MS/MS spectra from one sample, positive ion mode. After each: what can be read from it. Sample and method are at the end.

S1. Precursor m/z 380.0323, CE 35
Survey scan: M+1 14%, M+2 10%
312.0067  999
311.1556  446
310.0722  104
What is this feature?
Likely inorganic or metal-containing ion. A better scan would help confirm this. Confidence 0.78. Retention 29.4 min.

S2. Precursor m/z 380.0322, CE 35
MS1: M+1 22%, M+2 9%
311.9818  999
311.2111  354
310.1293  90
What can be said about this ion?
Likely inorganic or metal-containing ion. A better scan would help confirm this. Confidence 0.78. Retention 29.4 min.

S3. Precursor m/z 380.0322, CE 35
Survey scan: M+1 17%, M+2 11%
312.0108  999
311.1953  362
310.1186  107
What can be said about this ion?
Likely inorganic or metal-containing ion. A better scan would help confirm this. Confidence 0.78. Retention 29.4 min.

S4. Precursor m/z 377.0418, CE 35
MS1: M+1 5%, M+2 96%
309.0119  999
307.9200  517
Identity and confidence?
Likely inorganic or metal-containing ion. A better scan would help confirm this. Confidence 0.78. Retention 29.4 min.

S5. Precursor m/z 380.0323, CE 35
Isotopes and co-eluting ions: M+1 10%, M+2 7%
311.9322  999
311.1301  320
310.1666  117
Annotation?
Likely inorganic or metal-containing ion. A better scan would help confirm this. Confidence 0.78. Retention 29.5 min.

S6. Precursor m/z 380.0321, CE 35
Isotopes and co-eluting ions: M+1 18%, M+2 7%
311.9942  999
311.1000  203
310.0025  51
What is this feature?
Likely inorganic or metal-containing ion. A better scan would help confirm this. Confidence 0.78. Retention 29.5 min.

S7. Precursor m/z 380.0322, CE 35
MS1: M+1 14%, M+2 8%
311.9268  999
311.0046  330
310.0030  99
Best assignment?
Likely inorganic or metal-containing ion. A better scan would help confirm this. Confidence 0.78. Retention 29.5 min.

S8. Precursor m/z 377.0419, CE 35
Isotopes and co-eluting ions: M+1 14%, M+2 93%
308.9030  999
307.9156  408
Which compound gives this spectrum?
Likely inorganic or metal-containing ion. Confidence 0.80. Retention 29.5 min.

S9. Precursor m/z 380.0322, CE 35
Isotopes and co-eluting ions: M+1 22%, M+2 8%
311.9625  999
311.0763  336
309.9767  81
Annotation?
Likely inorganic or metal-containing ion. Confidence 0.80. Retention 29.5 min.

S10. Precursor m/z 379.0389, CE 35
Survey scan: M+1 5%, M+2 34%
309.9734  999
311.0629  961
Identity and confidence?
Likely inorganic or metal-containing ion. A better scan would help confirm this. Confidence 0.78. Retention 29.6 min.

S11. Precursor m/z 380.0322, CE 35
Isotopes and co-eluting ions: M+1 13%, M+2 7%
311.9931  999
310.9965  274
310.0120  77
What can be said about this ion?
Likely inorganic or metal-containing ion. A better scan would help confirm this. Confidence 0.78. Retention 29.6 min.

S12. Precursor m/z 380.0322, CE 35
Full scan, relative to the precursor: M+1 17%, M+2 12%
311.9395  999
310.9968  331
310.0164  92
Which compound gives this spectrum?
Likely inorganic or metal-containing ion. A better scan would help confirm this. Confidence 0.78. Retention 29.6 min.

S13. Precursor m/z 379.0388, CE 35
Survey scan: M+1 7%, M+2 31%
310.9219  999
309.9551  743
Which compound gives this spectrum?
Likely inorganic or metal-containing ion. A better scan would help confirm this. Confidence 0.78. Retention 29.6 min.

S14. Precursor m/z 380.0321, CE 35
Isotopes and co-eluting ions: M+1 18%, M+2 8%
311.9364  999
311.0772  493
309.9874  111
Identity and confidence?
Likely inorganic or metal-containing ion. A better scan would help confirm this. Confidence 0.78. Retention 29.6 min.

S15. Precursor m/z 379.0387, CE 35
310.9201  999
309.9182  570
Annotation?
Likely inorganic or metal-containing ion. A better scan would help confirm this. Confidence 0.78. Retention 29.6 min.

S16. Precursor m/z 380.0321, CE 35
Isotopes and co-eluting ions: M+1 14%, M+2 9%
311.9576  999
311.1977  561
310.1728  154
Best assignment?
Likely inorganic or metal-containing ion. A better scan would help confirm this. Confidence 0.78. Retention 29.7 min.

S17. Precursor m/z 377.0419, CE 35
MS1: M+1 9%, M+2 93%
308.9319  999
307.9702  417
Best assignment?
Likely inorganic or metal-containing ion. A better scan would help confirm this. Confidence 0.78. Retention 29.7 min.

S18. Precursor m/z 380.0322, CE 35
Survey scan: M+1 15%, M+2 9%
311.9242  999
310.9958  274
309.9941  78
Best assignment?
Likely inorganic or metal-containing ion. A better scan would help confirm this. Confidence 0.78. Retention 29.7 min.

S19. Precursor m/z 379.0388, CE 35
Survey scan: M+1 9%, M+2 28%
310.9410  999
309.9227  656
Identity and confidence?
Likely inorganic or metal-containing ion. A better scan would help confirm this. Confidence 0.78. Retention 29.7 min.

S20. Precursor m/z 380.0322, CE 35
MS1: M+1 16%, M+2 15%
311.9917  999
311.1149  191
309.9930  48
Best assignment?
Likely inorganic or metal-containing ion. A better scan would help confirm this. Confidence 0.78. Retention 29.7 min.

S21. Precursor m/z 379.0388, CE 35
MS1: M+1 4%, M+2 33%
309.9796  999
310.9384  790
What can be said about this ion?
Likely inorganic or metal-containing ion. A better scan would help confirm this. Confidence 0.78. Retention 29.7 min.

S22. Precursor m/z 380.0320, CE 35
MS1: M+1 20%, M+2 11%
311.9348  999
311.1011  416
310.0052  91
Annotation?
Likely inorganic or metal-containing ion. A better scan would help confirm this. Confidence 0.78. Retention 29.8 min.

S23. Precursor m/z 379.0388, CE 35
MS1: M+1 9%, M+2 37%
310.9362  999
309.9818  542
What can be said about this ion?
Likely inorganic or metal-containing ion. A better scan would help confirm this. Confidence 0.78. Retention 29.8 min.

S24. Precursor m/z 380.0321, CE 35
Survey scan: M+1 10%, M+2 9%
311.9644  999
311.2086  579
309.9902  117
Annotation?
Likely inorganic or metal-containing ion. A better scan would help confirm this. Confidence 0.78. Retention 29.8 min.

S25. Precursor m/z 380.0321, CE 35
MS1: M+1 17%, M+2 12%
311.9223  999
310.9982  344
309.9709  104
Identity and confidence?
Likely inorganic or metal-containing ion. Confidence 0.80. Retention 29.8 min.

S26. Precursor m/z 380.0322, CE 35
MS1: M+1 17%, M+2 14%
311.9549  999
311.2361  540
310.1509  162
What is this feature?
Likely inorganic or metal-containing ion. A better scan would help confirm this. Confidence 0.78. Retention 29.8 min.

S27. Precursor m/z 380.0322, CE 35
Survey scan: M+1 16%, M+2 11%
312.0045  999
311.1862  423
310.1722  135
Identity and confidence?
Likely inorganic or metal-containing ion. A better scan would help confirm this. Confidence 0.78. Retention 29.9 min.

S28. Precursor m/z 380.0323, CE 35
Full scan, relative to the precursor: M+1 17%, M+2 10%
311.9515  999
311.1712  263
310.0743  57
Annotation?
Likely inorganic or metal-containing ion. A better scan would help confirm this. Confidence 0.78. Retention 29.9 min.

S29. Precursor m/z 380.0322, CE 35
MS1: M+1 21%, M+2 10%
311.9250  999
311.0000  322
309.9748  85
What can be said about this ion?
Likely inorganic or metal-containing ion. A better scan would help confirm this. Confidence 0.78. Retention 29.9 min.

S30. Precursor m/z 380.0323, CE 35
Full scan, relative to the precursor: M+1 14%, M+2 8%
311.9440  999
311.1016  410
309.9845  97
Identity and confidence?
Likely inorganic or metal-containing ion. A better scan would help confirm this. Confidence 0.78. Retention 30.0 min.

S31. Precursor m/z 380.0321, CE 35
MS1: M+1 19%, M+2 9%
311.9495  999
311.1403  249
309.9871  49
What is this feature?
Likely inorganic or metal-containing ion. A better scan would help confirm this. Confidence 0.78. Retention 30.0 min.

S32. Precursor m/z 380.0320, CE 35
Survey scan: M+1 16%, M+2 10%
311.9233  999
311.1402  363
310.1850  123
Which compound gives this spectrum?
Likely inorganic or metal-containing ion. A better scan would help confirm this. Confidence 0.78. Retention 30.0 min.

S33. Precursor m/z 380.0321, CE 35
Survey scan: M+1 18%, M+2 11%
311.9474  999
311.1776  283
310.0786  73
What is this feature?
Likely inorganic or metal-containing ion. A better scan would help confirm this. Confidence 0.78. Retention 30.0 min.

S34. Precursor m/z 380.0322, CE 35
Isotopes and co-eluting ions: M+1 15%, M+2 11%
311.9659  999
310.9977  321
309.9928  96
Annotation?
Likely inorganic or metal-containing ion. A better scan would help confirm this. Confidence 0.78. Retention 30.1 min.

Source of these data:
Species named by the depositors: Spinacia oleracea
Mass spectrometer: LTQ-FT (Thermo Fisher Scientific)
This injection: tissue: leaf; cultivar: Nihon; organism: Spinacia oleracea
